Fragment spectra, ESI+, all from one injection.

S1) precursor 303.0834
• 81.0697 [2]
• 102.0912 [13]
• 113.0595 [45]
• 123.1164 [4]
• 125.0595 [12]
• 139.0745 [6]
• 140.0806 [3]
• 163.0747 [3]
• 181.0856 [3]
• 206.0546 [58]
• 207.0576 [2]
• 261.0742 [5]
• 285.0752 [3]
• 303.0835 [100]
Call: Likely formula C14H16O6 ([M+Na]+, ion C14H16NaO6+). Estimated probability 0.87. Elutes at 2.4 min.
Peaks:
m/z 113.0595 C6H9O2+
m/z 125.0595 C7H9O2+
m/z 139.0745 C8H11O2+
m/z 163.0747 C10H11O2+
m/z 181.0856 C10H13O3+
m/z 206.0546 C9H11NaO4+•
m/z 303.0835 C14H16NaO6+ (precursor)

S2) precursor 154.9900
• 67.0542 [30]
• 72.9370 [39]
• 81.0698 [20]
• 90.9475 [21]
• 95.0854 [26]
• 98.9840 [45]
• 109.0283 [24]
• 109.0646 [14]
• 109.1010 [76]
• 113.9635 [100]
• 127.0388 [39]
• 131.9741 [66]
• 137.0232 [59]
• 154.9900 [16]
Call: Likely iron adduct ion: FeC4H7N2O+. Estimated probability 0.93. Elutes at 3.5 min.

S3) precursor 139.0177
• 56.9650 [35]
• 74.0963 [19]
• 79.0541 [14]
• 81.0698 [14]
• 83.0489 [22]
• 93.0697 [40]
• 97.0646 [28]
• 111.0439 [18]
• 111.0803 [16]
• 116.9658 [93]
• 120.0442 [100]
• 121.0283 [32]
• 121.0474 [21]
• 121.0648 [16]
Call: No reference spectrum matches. Formula: undetermined. Elutes at 2.6 min.

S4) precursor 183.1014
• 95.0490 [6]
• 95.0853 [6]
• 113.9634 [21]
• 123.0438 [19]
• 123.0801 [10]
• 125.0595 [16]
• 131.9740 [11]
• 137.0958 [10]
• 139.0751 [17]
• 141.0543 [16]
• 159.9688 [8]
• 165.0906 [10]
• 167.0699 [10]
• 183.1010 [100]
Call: Likely formula C10H14O3 ([M+H]+, ion C10H15O3+). Estimated probability 0.86. Elutes at 3.2 min.
Peaks:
m/z 95.0490 C6H7O+
m/z 95.0853 C7H11+
m/z 123.0438 C7H7O2+
m/z 123.0801 C8H11O+
m/z 125.0595 C7H9O2+
m/z 137.0958 C9H13O+
m/z 139.0751 C8H11O2+
m/z 141.0543 C7H9O3+
m/z 165.0906 C10H13O2+
m/z 167.0699 C9H11O3+
m/z 183.1010 C10H15O3+ (precursor)

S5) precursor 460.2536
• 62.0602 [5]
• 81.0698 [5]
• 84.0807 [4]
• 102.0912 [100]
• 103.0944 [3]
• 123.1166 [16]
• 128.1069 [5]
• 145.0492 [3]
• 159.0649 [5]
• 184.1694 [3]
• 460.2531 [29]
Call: Tentative composition C22H38NO9+. A better scan would help confirm this. Estimated probability 0.71. Elutes at 3.3 min.
Candidates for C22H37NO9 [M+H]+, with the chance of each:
COC(=O)CCC(=O)OCCOC(=O)CCC(=O)OCCN1C(C)(C)CC(O)CC1(C)C (in silico) (0.11)
something else (0.89)
Peaks:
m/z 62.0602 C2H8NO+
m/z 81.0698 C6H9+
m/z 84.0807 C5H10N+
m/z 102.0912 C5H12NO+
m/z 123.1166 C9H15+
m/z 128.1069 C7H14NO+
m/z 159.0649 C7H11O4+
m/z 460.2531 C22H38NO9+ (precursor)

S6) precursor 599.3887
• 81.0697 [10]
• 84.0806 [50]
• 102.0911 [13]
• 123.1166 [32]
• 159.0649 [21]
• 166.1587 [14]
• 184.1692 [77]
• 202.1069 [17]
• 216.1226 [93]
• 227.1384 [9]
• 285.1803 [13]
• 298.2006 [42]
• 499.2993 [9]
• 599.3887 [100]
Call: Tentative composition C31H55N2O9+. Estimated probability 0.67. Elutes at 2.7 min.
Peaks:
m/z 81.0697 C6H9+
m/z 84.0806 C5H10N+
m/z 102.0911 C5H12NO+
m/z 123.1166 C9H15+
m/z 159.0649 C7H11O4+
m/z 166.1587 C11H20N+
m/z 184.1692 C11H22NO+
m/z 202.1069 C9H16NO4+
m/z 216.1226 C10H18NO4+
m/z 227.1384 C11H19N2O3+
m/z 285.1803 C14H25N2O4+
m/z 298.2006 C16H28NO4+
m/z 499.2993 C25H43N2O8+
m/z 599.3887 C31H55N2O9+ (precursor)

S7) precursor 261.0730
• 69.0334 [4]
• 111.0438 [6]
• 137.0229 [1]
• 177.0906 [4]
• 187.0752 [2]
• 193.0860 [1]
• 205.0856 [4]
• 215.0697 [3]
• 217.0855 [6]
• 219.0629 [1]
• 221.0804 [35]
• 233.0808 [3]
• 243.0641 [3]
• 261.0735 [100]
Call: Tentatively 3,4,5-Trimethoxycinnamic acid, COc1cc(C=CC(=O)O)cc(OC)c1OC or a related isomer (C12H14O5, [M+Na]+). Estimated probability 0.57. Elutes at 3.4 min.
Candidates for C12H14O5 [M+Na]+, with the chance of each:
3,4,5-Trimethoxycinnamic acid, COc1cc(C=CC(=O)O)cc(OC)c1OC (0.39)
something else (0.61)
Peaks:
m/z 69.0334 C4H5O+
m/z 111.0438 C6H7O2+
m/z 177.0906 C11H13O2+
m/z 187.0752 C12H11O2+
m/z 219.0629 C10H12NaO4+
m/z 221.0804 C12H13O4+
m/z 261.0735 C12H14NaO5+ (precursor)

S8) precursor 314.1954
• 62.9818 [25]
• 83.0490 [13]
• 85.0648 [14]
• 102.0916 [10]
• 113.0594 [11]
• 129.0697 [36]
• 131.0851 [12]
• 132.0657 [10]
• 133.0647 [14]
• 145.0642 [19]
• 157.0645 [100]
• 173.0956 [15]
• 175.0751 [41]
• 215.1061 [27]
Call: Likely formula C16H24O5 ([M+NH4]+, ion C16H28NO5+). A better scan would help confirm this. Estimated probability 0.85. Elutes at 2.8 min.
Peaks:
m/z 83.0490 C5H7O+
m/z 85.0648 C5H9O+
m/z 113.0594 C6H9O2+
m/z 129.0697 C10H9+
m/z 131.0851 C10H11+
m/z 133.0647 C9H9O+
m/z 145.0642 C10H9O+
m/z 157.0645 C11H9O+
m/z 215.1061 C14H15O2+

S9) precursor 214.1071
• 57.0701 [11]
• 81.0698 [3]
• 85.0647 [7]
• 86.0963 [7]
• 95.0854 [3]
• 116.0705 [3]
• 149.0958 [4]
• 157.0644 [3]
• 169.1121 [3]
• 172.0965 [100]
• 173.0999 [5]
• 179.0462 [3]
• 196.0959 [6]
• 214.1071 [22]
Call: Likely formula C10H15NO4 ([M+H]+, ion C10H16NO4+). Estimated probability 0.76. Elutes at 3.8 min.
Peaks:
m/z 57.0701 C4H9+
m/z 85.0647 C5H9O+
m/z 86.0963 C5H12N+
m/z 172.0965 C8H14NO3+
m/z 196.0959 C10H14NO3+
m/z 214.1071 C10H16NO4+ (precursor)

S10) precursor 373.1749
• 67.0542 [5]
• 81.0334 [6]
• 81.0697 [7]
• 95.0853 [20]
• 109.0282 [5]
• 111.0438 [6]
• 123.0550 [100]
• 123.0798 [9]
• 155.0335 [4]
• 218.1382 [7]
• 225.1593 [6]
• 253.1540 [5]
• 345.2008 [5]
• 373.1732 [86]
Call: Tentative composition C20H25N2O5+. Estimated probability 0.63. Elutes at 3.1 min.
Peaks:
m/z 67.0542 C5H7+
m/z 81.0334 C5H5O+
m/z 81.0697 C6H9+
m/z 95.0853 C7H11+
m/z 109.0282 C6H5O2+
m/z 111.0438 C6H7O2+
m/z 123.0550 C6H7N2O+
m/z 123.0798 C8H11O+
m/z 155.0335 C7H7O4+
m/z 218.1382 C10H20NO4+
m/z 225.1593 C12H21N2O2+
m/z 253.1540 C13H21N2O3+
m/z 373.1732 C20H25N2O5+ (precursor)

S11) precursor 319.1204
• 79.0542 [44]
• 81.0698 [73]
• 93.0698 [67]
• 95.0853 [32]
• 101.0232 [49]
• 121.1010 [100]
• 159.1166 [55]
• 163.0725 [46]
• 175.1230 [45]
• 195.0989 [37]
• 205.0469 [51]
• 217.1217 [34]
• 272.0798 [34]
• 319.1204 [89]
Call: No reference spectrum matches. Formula candidates: C17H20ClN2O2+ (score 0.31, explains 70%). By mass alone: 159.1166 C12H15+, 101.0232 C4H5O3+, 95.0853 C7H11+, 93.0698 C7H9+, 81.0698 C6H9+, 79.0542 C6H7+. Elutes at 2.8 min.

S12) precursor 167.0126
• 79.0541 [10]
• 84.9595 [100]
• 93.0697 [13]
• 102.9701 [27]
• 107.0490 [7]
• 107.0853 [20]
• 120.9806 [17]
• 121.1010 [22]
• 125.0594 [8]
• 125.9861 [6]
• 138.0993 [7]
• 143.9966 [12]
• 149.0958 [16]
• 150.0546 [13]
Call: Likely inorganic or metal-containing ion. A better scan would help confirm this. Estimated probability 0.78. Elutes at 3.1 min.

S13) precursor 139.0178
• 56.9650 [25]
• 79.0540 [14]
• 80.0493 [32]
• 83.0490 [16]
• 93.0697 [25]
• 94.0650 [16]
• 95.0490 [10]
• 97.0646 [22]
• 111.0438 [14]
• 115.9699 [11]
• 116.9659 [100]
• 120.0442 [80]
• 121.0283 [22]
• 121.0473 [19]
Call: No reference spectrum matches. Formula: undetermined. Elutes at 2.4 min.

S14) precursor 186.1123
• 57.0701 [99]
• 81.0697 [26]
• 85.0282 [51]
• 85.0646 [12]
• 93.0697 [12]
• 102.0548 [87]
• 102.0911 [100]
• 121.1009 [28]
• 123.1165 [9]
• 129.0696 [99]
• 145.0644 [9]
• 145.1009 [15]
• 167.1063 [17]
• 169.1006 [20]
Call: Likely formula C9H15NO3 ([M+H]+, ion C9H16NO3+). Estimated probability 0.79. Elutes at 3.0 min.
Candidates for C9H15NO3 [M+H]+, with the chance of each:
CC(=O)CC(=O)NC(=O)CC(C)C (in silico) (0.07)
2-methyl-N-(3-oxobutanoyl)butanamide, CCC(C)C(=O)NC(=O)CC(C)=O (0.06)
N-(3-oxobutanoyl)pentanamide, CCCCC(=O)NC(=O)CC(C)=O (0.04)
something else (0.83)
Peaks:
m/z 57.0701 C4H9+
m/z 81.0697 C6H9+
m/z 85.0282 C4H5O2+
m/z 85.0646 C5H9O+
m/z 93.0697 C7H9+
m/z 102.0548 C4H8NO2+
m/z 102.0911 C5H12NO+

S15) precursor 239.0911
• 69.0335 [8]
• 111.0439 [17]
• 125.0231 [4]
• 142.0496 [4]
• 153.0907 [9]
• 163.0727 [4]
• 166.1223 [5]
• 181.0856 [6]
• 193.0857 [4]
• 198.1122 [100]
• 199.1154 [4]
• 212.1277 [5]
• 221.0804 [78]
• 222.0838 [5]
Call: Likely formula C12H14O5 ([M+H]+, ion C12H15O5+). Some main peaks are unassigned, so the spectrum may be mixed. Elutes at 3.6 min.

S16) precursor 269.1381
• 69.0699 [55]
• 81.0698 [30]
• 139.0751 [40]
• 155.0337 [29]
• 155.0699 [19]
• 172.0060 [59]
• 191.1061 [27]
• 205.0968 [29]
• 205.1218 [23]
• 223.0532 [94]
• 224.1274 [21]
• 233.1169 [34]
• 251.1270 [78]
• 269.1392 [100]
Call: Likely formula C14H20O5 ([M+H]+, ion C14H21O5+). Estimated probability 0.80. Elutes at 3.2 min.
Peaks:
m/z 69.0699 C5H9+
m/z 81.0698 C6H9+
m/z 139.0751 C8H11O2+
m/z 155.0337 C7H7O4+
m/z 155.0699 C8H11O3+
m/z 191.1061 C12H15O2+
m/z 205.1218 C13H17O2+
m/z 233.1169 C14H17O3+
m/z 251.1270 C14H19O4+
m/z 269.1392 C14H21O5+ (precursor)

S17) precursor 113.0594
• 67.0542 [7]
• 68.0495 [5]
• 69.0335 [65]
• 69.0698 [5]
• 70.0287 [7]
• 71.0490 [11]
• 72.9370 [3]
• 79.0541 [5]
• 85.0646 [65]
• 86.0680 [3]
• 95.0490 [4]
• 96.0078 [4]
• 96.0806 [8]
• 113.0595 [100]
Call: Tentatively (Hydroxyethyl)methacrylate, C=C(C)C(=O)OCCO (C6H10O3, [M+H-H2O]+). Estimated probability 0.62. Elutes at 2.8 min.
Candidates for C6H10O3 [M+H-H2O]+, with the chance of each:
(Hydroxyethyl)methacrylate, C=C(C)C(=O)OCCO (0.62)
something else (0.38)
Peaks:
m/z 67.0542 C5H7+
m/z 69.0335 C4H5O+
m/z 69.0698 C5H9+
m/z 71.0490 C4H7O+
m/z 85.0646 C5H9O+
m/z 95.0490 C6H7O+
m/z 113.0595 C6H9O2+ (precursor)

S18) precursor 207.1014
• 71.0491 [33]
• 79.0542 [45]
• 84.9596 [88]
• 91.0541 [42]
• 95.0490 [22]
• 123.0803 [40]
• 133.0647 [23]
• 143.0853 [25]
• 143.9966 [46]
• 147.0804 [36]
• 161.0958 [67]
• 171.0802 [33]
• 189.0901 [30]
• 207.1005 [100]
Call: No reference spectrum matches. Formula: undetermined. Mass differences fit H2O to 189.0901, 2 H2O to 171.0802, CH2O2 to 161.0958, C2H4O2 to 147.0804. By mass alone: 143.0853 C11H11+, 123.0803 C8H11O+, 95.0490 C6H7O+, 91.0541 C7H7+, 79.0542 C6H7+, 71.0491 C4H7O+. Elutes at 3.3 min.

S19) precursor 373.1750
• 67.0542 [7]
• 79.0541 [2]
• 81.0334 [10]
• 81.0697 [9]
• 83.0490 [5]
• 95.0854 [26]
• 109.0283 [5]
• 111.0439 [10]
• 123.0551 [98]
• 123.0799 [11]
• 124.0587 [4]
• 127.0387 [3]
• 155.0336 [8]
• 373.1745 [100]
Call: Tentative composition C20H25N2O5+. Estimated probability 0.63. Elutes at 2.9 min.
Peaks:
m/z 67.0542 C5H7+
m/z 81.0334 C5H5O+
m/z 81.0697 C6H9+
m/z 83.0490 C5H7O+
m/z 95.0854 C7H11+
m/z 109.0283 C6H5O2+
m/z 111.0439 C6H7O2+
m/z 123.0551 C6H7N2O+
m/z 123.0799 C8H11O+
m/z 155.0336 C7H7O4+
m/z 373.1745 C20H25N2O5+ (precursor)

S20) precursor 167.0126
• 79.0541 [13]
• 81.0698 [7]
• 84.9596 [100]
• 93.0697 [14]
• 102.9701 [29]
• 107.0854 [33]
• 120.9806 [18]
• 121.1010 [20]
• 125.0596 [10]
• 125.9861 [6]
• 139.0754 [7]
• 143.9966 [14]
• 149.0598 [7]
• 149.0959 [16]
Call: Likely inorganic or metal-containing ion. A better scan would help confirm this. Estimated probability 0.78. Elutes at 3.4 min.

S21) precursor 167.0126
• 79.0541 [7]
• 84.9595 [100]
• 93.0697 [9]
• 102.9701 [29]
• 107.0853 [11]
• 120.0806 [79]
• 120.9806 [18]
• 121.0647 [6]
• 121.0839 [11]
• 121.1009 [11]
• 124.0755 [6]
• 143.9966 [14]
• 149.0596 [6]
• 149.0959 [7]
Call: Likely calcium adduct ion: CaC5H7N2O2+. A better scan would help confirm this. Estimated probability 0.84. Elutes at 2.9 min.

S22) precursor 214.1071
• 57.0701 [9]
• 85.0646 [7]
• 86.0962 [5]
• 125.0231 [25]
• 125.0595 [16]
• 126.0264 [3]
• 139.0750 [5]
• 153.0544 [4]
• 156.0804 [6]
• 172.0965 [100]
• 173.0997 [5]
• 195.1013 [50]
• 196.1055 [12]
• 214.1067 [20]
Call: Tentative composition C10H16NO4+. Estimated probability 0.78. Elutes at 3.3 min.
Peaks:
m/z 57.0701 C4H9+
m/z 85.0646 C5H9O+
m/z 86.0962 C5H12N+
m/z 125.0231 C6H5O3+
m/z 125.0595 C7H9O2+
m/z 139.0750 C8H11O2+
m/z 172.0965 C8H14NO3+
m/z 214.1067 C10H16NO4+ (precursor)

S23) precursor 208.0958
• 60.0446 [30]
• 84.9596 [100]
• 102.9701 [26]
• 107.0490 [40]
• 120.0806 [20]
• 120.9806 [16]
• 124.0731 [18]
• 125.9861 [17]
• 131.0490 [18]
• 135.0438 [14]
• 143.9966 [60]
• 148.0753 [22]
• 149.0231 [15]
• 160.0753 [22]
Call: Tentative composition C11H14NO3+. Elutes at 2.5 min.

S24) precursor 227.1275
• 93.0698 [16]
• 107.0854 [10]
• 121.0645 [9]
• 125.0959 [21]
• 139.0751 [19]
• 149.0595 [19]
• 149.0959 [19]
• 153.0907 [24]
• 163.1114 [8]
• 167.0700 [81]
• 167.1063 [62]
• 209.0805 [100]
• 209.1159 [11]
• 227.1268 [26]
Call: Ion formula C12H19O4+; adduct and structure open. Estimated probability 0.98. Elutes at 3.2 min.
Peaks:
m/z 93.0698 C7H9+
m/z 107.0854 C8H11+
m/z 121.0645 C8H9O+
m/z 125.0959 C8H13O+
m/z 139.0751 C8H11O2+
m/z 149.0595 C9H9O2+
m/z 149.0959 C10H13O+
m/z 153.0907 C9H13O2+
m/z 163.1114 C11H15O+
m/z 167.0700 C9H11O3+
m/z 167.1063 C10H15O2+
m/z 209.1159 C12H17O3+
m/z 227.1268 C12H19O4+ (precursor)

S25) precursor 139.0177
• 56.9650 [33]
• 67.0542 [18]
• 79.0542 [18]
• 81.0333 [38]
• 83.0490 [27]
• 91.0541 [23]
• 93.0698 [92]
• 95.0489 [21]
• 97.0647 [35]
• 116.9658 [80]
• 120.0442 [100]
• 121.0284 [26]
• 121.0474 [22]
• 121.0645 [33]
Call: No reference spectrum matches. Formula: undetermined. Elutes at 2.9 min.

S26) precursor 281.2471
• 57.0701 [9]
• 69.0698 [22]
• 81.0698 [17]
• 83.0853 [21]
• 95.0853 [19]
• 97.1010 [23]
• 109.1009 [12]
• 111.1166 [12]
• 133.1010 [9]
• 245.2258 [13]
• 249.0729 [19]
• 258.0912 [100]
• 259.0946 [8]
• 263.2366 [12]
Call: Ion formula C18H33O2+; adduct and structure open. Estimated probability 1.00. Elutes at 2.6 min.
Peaks:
m/z 57.0701 C4H9+
m/z 69.0698 C5H9+
m/z 81.0698 C6H9+
m/z 83.0853 C6H11+
m/z 95.0853 C7H11+
m/z 97.1010 C7H13+
m/z 109.1009 C8H13+
m/z 111.1166 C8H15+
m/z 133.1010 C10H13+
m/z 245.2258 C18H29+
m/z 263.2366 C18H31O+

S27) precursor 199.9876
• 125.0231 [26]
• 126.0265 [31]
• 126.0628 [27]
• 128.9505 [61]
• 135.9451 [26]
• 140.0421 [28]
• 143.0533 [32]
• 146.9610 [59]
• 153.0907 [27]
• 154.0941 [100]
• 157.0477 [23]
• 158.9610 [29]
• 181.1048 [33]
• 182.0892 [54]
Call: Likely iron adduct ion: FeC5H8N2O3+. A better scan would help confirm this. Estimated probability 0.93. Elutes at 2.5 min.

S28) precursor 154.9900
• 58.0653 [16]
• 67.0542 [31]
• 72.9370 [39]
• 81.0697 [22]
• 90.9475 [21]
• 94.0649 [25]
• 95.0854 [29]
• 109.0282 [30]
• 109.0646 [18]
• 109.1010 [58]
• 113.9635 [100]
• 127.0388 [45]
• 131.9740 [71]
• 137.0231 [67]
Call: Likely iron adduct ion: FeC4H7N2O+. Estimated probability 0.93. Elutes at 3.2 min.

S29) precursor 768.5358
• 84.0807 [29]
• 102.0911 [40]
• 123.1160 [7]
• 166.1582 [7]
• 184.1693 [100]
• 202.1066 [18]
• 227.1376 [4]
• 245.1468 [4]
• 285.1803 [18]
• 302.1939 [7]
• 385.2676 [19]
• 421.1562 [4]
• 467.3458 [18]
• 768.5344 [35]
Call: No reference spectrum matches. Formula: undetermined. By mass alone: 166.1582 C11H20N+, 123.1160 C9H15+, 102.0911 C5H12NO+, 84.0807 C5H10N+. Elutes at 2.5 min.

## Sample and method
Sample origin: Alternaria
Mass spectrometer: Q Exactive
Study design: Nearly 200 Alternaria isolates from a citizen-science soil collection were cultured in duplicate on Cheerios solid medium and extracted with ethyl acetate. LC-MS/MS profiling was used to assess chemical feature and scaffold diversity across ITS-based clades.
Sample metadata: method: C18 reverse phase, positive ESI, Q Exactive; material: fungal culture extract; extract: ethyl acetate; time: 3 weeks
Data set: Chemical and Genetic Fungal Diversity
Accession: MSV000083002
